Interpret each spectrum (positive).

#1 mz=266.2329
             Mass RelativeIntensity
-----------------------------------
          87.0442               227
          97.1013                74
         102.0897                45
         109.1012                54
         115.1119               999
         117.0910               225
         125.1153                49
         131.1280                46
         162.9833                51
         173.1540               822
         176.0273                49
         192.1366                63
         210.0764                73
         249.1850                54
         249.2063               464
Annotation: [M+NH4]+ of C13H28O4; best candidate, uncertain: Tri(propylene glycol) butyl ether, CCCCOCC(C)OCC(C)OCC(C)O. Estimated probability 0.69. Elutes at 243 s.
Chance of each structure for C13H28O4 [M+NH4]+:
Tri(propylene glycol) butyl ether, CCCCOCC(C)OCC(C)OCC(C)O (69%)
3-[3-(3-butoxypropoxy)propoxy]propan-1-ol, CCCCOCCCOCCCOCCCO (8%)
other (23%)
Fragment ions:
87.0442 = C4H7O2+
97.1013 = C7H13+
109.1012 = C8H13+
115.1119 = C7H15O+
117.0910 = C6H13O2+
173.1540 = C10H21O2+
249.2063 = C13H29O4+

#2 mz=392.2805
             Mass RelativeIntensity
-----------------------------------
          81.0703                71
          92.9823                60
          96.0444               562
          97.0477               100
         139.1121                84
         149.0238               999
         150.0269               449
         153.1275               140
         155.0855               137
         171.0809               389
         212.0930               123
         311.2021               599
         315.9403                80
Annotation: Tentative composition C23H38NO4+. This scan alone may not settle the call. Estimated probability 0.83. Elutes at 246 s.
Fragment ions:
81.0703 = C6H9+
96.0444 = C5H6NO+
139.1121 = C9H15O+
149.0238 = C8H5O3+
153.1275 = C10H17O+
155.0855 = C12H11+
171.0809 = C12H11O+
212.0930 = C10H14NO4+
311.2021 = C21H27O2+

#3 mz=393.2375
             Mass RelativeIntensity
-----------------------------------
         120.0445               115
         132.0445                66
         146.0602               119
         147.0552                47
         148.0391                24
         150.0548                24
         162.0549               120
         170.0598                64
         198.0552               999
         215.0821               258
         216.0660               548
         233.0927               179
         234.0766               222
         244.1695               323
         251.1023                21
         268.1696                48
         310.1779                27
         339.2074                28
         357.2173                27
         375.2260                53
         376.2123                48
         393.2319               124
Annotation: Likely formula C21H32N2O5 ([M+H]+, ion C21H33N2O5+). Estimated probability 0.75. Elutes at 249 s.
Fragment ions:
120.0445 = C7H6NO+
132.0445 = C8H6NO+
146.0602 = C9H8NO+
147.0552 = C8H7N2O+
162.0549 = C9H8NO2+
170.0598 = C11H8NO+
198.0552 = C12H8NO2+
215.0821 = C12H11N2O2+
216.0660 = C12H10NO3+
233.0927 = C12H13N2O3+
234.0766 = C12H12NO4+
244.1695 = C16H22NO+
268.1696 = C18H22NO+
375.2260 = C21H31N2O4+
376.2123 = C21H30NO5+

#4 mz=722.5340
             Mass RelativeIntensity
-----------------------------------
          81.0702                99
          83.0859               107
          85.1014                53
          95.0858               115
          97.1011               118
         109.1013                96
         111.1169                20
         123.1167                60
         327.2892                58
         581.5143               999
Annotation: Tentative composition C38H77NO9P+. Estimated probability 0.65. Elutes at 257 s.
Fragment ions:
81.0702 = C6H9+
83.0859 = C6H11+
85.1014 = C6H13+
95.0858 = C7H11+
97.1011 = C7H13+
109.1013 = C8H13+
123.1167 = C9H15+
327.2892 = C20H39O3+
581.5143 = C36H69O5+

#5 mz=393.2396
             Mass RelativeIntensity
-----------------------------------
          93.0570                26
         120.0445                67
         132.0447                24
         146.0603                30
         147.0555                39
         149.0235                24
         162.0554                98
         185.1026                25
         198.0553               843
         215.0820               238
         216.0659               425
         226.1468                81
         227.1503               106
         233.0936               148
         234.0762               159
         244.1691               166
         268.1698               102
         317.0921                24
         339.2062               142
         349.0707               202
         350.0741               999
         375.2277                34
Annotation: Likely formula C21H32N2O5 ([M+H]+, ion C21H33N2O5+). Estimated probability 0.73. Elutes at 259 s.
Fragment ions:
120.0445 = C7H6NO+
162.0554 = C9H8NO2+
198.0553 = C12H8NO2+
215.0820 = C12H11N2O2+
216.0659 = C12H10NO3+
233.0936 = C12H13N2O3+
234.0762 = C12H12NO4+
244.1691 = C16H22NO+
268.1698 = C18H22NO+
339.2062 = C21H27N2O2+

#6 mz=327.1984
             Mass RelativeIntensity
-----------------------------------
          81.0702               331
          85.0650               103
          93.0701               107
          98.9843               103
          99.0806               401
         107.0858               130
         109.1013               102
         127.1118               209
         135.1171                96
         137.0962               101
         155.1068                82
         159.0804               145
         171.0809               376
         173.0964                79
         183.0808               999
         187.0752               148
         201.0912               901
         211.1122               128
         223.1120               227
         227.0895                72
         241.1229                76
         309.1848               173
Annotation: Tentative composition C21H27O3+. Estimated probability 0.78. Elutes at 260 s.
Fragment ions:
81.0702 = C6H9+
85.0650 = C5H9O+
93.0701 = C7H9+
99.0806 = C6H11O+
107.0858 = C8H11+
109.1013 = C8H13+
127.1118 = C8H15O+
135.1171 = C10H15+
137.0962 = C9H13O+
155.1068 = C9H15O2+
159.0804 = C11H11O+
171.0809 = C12H11O+
173.0964 = C12H13O+
183.0808 = C13H11O+
187.0752 = C12H11O2+
201.0912 = C13H13O2+
211.1122 = C15H15O+
223.1120 = C16H15O+
241.1229 = C16H17O2+
309.1848 = C21H25O2+

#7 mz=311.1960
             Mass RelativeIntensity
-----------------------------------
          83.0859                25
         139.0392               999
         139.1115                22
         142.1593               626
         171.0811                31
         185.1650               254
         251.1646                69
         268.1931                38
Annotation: Tentative composition C16H27N2O4+. Estimated probability 0.52. Elutes at 261 s.
Fragment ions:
139.0392 = C7H7O3+
142.1593 = C9H20N+
185.1650 = C10H21N2O+
251.1646 = C15H23O3+

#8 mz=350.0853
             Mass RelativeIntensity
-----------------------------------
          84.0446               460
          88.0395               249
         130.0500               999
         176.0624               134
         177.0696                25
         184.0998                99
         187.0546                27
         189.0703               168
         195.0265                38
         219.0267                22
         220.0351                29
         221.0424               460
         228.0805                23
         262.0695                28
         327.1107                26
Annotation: Precursor loses C5H7NO3 to 221.0424. Low-mass fragments fit 130.0500 C5H8NO3+, 88.0395 C3H6NO2+, 84.0446 C4H6NO+. Commonly read as 84.0446 (glutamate or glutamine fragment), though other structures fit. Ranked ion formulas (unconfirmed): C20H16NO3S+ (87% of fragment height). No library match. Elutes at 261 s.

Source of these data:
Source: Amycolatopsis
Mass spectrometer: Q-Exactive
Study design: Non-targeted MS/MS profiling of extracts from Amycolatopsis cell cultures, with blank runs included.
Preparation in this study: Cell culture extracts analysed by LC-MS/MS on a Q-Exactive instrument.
Material: cell culture extract
Method: Q-Exactive LC-MS/MS
Project: Amycolatopsis Extracts
Repository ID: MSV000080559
